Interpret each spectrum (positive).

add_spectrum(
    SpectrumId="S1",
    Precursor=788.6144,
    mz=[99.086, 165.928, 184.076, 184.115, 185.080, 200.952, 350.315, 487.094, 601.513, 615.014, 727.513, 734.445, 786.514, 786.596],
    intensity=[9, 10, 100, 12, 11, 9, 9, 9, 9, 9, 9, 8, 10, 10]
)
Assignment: Probably PC 36:1, C44H86NO8P, as [M+H]+. Elutes at 701 s.
Peak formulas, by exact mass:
- 184.076: C12H10NO+

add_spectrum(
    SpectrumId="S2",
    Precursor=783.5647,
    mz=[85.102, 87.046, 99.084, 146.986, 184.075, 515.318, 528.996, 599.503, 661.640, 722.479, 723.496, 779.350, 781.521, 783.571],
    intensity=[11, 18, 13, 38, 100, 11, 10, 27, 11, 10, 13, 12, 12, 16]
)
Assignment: Ion formula probably C43H80N2O8P+. Elutes at 684 s.
Peak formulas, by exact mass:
- 85.102: C6H13+
- 723.496: C41H72O8P+ (C2H8N2 lost)
- 783.571: precursor

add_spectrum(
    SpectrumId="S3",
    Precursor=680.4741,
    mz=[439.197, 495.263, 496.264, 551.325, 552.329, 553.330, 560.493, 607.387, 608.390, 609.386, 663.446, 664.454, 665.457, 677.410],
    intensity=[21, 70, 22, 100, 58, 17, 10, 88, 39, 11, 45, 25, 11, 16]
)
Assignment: Ion formula probably C42H67NO4P+. Class: Organic phosphoric acids and derivatives. Elutes at 769 s.
Peak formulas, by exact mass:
- 495.263: C30H40O4P+
- 551.325: C34H48O4P+
- 607.387: C38H56O4P+ (C4H11N lost)
- 664.454: C41H63NO4P+ (CH4 lost)

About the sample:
Organism listed for the study: Homo sapiens
Acquired on: maXis
Preparation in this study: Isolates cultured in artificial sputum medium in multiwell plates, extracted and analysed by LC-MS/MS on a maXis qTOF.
Material: culture
Medium: artificial sputum medium
Data set: CF Strains ASM Media
Tags: Cystic Fibrosis, isolates, pathogen
